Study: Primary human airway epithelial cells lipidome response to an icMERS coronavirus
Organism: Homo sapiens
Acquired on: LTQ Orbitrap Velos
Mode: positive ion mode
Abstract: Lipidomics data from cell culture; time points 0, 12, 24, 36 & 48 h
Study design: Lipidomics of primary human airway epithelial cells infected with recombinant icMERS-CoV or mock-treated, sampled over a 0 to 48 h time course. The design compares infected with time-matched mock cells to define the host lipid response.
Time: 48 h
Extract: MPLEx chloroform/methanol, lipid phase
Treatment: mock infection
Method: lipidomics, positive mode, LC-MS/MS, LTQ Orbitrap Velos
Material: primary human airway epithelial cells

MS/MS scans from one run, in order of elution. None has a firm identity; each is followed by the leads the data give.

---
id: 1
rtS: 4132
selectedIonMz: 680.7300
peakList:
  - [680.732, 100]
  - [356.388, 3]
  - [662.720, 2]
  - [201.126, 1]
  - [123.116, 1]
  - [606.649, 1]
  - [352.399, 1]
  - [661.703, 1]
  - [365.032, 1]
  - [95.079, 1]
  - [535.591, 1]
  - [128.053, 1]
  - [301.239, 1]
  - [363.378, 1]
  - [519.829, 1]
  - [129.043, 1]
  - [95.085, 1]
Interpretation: Mass differences fit H2O to 662.720. Fragments with one fitting formula: 123.116 C9H15+, 95.085 C7H11+. Formula: undetermined. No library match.

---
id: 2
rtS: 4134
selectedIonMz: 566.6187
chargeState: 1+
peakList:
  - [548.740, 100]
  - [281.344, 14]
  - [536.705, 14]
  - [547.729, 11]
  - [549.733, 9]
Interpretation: Reads as inorganic or metal-containing ion. Confidence 0.65.

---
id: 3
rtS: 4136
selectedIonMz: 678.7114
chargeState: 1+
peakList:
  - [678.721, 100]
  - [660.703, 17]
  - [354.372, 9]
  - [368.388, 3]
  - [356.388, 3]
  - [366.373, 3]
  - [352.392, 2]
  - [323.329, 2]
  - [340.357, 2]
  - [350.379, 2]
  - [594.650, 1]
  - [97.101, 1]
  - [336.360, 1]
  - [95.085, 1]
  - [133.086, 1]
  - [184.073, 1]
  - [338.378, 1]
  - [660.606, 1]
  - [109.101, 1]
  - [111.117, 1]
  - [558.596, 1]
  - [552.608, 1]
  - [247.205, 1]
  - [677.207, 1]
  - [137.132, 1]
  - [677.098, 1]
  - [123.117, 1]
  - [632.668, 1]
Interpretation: Mass differences fit H2O to 660.703. Fragments with one fitting formula: 133.086 C6H13O3+, 97.101 C7H13+, 95.085 C7H11+. Formula: undetermined. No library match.

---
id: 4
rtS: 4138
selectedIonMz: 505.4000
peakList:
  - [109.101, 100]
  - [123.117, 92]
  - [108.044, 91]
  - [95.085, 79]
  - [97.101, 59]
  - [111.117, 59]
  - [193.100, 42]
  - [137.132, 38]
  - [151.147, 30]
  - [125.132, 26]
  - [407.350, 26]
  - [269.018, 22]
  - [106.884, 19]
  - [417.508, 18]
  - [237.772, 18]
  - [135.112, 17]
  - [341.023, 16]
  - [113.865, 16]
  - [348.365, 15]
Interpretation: Formula candidates: C30H53N2O4+ (69% of fragment height). The first would be C30H52N2O4 as [M+H]+. Under C30H53N2O4+: fragments: 407.350 C26H47O3+, 151.147 C11H19+, 137.132 C10H17+, 135.112 C5H15N2O2+, 125.132 C9H17+, 123.117 C9H15+, 111.117 C8H15+, 109.101 C8H13+, 108.044 C6H6NO+, 97.101 C7H13+, 95.085 C7H11+. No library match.

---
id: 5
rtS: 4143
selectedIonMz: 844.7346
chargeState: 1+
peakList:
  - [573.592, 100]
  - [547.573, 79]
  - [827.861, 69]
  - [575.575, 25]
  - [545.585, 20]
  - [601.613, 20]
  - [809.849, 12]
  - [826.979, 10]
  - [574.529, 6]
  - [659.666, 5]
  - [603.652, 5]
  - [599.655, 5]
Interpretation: Best ion formula, uncertain: C53H98NO6+.

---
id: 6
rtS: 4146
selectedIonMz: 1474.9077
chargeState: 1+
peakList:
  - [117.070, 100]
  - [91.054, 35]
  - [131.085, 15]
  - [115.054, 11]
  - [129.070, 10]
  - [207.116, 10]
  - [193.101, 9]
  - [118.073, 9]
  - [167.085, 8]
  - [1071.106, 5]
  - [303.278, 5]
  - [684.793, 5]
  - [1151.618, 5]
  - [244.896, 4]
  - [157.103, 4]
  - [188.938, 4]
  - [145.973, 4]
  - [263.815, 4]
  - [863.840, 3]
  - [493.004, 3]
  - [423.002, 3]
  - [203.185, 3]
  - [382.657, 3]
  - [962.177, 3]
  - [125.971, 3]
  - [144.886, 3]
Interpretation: Fragments with one fitting formula: 131.085 C10H11+, 129.070 C10H9+, 117.070 C9H9+, 115.054 C9H7+, 91.054 C7H7+. Often a marker: 91.054 (benzyl or tropylium); isomers are possible. Formula: undetermined. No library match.

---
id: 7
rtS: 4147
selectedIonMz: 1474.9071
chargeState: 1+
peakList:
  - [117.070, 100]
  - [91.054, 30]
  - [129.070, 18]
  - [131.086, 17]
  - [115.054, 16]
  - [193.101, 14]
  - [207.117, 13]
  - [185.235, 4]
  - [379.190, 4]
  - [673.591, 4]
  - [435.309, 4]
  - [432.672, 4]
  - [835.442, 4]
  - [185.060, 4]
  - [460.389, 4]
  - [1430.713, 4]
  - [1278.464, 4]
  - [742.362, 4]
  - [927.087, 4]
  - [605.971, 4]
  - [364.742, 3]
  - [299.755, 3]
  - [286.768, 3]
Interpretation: Fragments with one fitting formula: 131.086 C10H11+, 129.070 C10H9+, 117.070 C9H9+, 115.054 C9H7+, 91.054 C7H7+. Often a marker: 91.054 (benzyl or tropylium); isomers are possible. Formula: undetermined. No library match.

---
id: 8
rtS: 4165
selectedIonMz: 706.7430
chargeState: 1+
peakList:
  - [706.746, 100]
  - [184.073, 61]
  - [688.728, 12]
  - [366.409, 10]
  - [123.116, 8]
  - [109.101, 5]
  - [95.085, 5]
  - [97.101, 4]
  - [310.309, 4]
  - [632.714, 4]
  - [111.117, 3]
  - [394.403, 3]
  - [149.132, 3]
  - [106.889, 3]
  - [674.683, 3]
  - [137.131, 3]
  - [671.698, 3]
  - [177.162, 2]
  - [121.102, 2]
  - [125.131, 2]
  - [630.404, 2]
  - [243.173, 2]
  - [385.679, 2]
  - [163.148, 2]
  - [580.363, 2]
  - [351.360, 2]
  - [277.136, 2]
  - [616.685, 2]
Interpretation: Fragments with one fitting formula: 149.132 C11H17+, 123.116 C9H15+, 111.117 C8H15+, 109.101 C8H13+, 97.101 C7H13+, 95.085 C7H11+. Formula: undetermined. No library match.

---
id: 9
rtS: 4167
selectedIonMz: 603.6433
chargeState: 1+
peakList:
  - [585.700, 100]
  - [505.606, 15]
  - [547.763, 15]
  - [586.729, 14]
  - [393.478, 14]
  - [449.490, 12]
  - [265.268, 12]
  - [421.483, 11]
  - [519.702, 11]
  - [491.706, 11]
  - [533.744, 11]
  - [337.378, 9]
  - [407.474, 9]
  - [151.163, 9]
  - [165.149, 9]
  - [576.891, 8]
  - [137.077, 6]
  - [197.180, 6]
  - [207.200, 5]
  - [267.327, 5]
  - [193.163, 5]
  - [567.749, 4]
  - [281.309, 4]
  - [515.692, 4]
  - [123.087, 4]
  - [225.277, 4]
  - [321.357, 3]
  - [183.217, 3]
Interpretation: Best ion formula, uncertain: C42H83O+. This scan alone may not settle the call.

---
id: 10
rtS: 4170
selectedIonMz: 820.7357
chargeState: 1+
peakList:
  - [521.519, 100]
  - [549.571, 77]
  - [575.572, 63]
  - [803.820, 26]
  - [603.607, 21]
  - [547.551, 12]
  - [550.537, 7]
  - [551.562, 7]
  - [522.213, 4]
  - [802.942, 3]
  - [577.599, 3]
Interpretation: Ion formula C51H98NO6+; adduct and structure open. This scan alone may not settle the call.

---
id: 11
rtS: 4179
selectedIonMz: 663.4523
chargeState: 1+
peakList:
  - [495.265, 100, "C30H40O4P+ (loss of C12H24)"]
  - [551.328, 78, "C34H48O4P+ (loss of C8H16)"]
  - [607.390, 24, "C38H56O4P+ (loss of C4H8)"]
  - [340.357, 11]
  - [439.202, 11, "C26H32O4P+"]
  - [284.295, 8]
  - [109.101, 5, "C8H13+"]
  - [644.666, 4]
  - [645.667, 4]
  - [95.085, 3]
Interpretation: [M+H]+ of C42H63O4P, probably Tris(2,4-di-tert-butylphenyl)phosphate, CC(C)(C)c1ccc(OP(=O)(Oc2ccc(C(C)(C)C)cc2C(C)(C)C)Oc2ccc(C(C)(C)C)cc2C(C)(C)C)c(C(C)(C)C)c1. Class: Organic phosphoric acids and derivatives. Confidence 0.78.
Possible structures for C42H63O4P [M+H]+ (probability): Tris(2,4-di-tert-butylphenyl)phosphate, CC(C)(C)c1ccc(OP(=O)(Oc2ccc(C(C)(C)C)cc2C(C)(C)C)Oc2ccc(C(C)(C)C)cc2C(C)(C)C)c(C(C)(C)C)c1: 78%; tris(3,5-ditert-butylphenyl) phosphate, CC(C)(C)c1cc(OP(=O)(Oc2cc(C(C)(C)C)cc(C(C)(C)C)c2)Oc2cc(C(C)(C)C)cc(C(C)(C)C)c2)cc(C(C)(C)C)c1: 4%; none of these: 18%

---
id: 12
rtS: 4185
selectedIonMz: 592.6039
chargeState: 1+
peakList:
  - [326.341, 100, "C21H44NO+"]
  - [298.310, 96, "C19H40NO+"]
  - [354.373, 68, "C23H48NO+"]
  - [270.279, 58, "C17H36NO+"]
  - [310.346, 17, "C21H44N+"]
  - [338.377, 16, "C23H48N+"]
  - [382.404, 10, "C25H52NO+"]
  - [282.315, 10, "C19H40N+"]
  - [95.085, 6, "C7H11+"]
  - [109.101, 5, "C8H13+"]
  - [254.284, 4]
  - [308.330, 3]
  - [574.632, 3]
Interpretation: Best ion formula, uncertain: C39H78NO2+. Confidence 0.90.

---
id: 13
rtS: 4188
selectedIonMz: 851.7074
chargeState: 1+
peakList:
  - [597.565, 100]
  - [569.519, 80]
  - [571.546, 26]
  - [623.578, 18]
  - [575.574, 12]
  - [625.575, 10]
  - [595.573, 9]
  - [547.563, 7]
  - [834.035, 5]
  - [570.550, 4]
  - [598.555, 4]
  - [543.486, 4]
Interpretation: Ion formula C53H96NaO6+; adduct and structure open. This scan alone may not settle the call.

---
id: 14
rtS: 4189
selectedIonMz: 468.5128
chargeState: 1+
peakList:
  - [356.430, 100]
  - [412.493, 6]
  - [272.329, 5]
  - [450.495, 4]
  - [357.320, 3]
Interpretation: Ion formula C31H66NO+; adduct and structure open. This scan alone may not settle the call. Much of the strong signal is not assigned to this ion.

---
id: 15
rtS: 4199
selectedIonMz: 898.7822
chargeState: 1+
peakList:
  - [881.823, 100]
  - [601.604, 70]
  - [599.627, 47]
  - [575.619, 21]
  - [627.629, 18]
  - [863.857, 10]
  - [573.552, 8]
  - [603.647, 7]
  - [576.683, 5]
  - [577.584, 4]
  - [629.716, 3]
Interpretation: Best ion formula, uncertain: C57H104NO6+. Much of the strong signal is not assigned to this ion.

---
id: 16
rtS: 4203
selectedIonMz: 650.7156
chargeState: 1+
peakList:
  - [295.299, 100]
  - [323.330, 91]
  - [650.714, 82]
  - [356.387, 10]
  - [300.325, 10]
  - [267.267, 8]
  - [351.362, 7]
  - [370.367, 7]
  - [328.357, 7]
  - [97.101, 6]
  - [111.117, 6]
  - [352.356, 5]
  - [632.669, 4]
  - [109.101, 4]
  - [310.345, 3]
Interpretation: Fragments with one fitting formula: 111.117 C8H15+, 97.101 C7H13+. Formula candidates: C44H92NO+ (90% of fragment height). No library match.

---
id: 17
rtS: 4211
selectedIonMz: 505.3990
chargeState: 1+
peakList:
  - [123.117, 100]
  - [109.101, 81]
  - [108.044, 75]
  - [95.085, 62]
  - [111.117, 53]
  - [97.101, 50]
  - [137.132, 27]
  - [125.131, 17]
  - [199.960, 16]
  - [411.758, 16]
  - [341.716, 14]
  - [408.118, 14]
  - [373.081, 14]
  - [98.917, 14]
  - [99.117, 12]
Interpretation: Formula candidates: C30H53N2O4+ (69% of fragment height). The first would be C30H52N2O4 as [M+H]+. Under C30H53N2O4+: fragments: 137.132 C10H17+, 123.117 C9H15+, 111.117 C8H15+, 109.101 C8H13+, 108.044 C6H6NO+, 99.117 C7H15+, 97.101 C7H13+, 95.085 C7H11+. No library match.

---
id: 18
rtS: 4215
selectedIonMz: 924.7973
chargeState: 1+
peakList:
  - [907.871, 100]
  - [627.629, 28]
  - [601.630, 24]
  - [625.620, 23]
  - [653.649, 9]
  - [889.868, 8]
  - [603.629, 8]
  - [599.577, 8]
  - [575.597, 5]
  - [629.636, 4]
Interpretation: Best ion formula, uncertain: C59H106NO6+. This scan alone may not settle the call. Much of the strong signal is not assigned to this ion.

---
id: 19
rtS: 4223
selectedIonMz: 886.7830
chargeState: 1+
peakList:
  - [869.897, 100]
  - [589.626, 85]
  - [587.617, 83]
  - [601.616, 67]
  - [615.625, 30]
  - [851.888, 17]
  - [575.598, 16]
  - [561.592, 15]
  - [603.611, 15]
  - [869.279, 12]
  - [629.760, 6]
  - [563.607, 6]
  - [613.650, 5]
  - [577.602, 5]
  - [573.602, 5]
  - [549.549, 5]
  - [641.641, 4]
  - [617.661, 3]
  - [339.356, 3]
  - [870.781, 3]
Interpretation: Best ion formula, uncertain: C56H104NO6+.
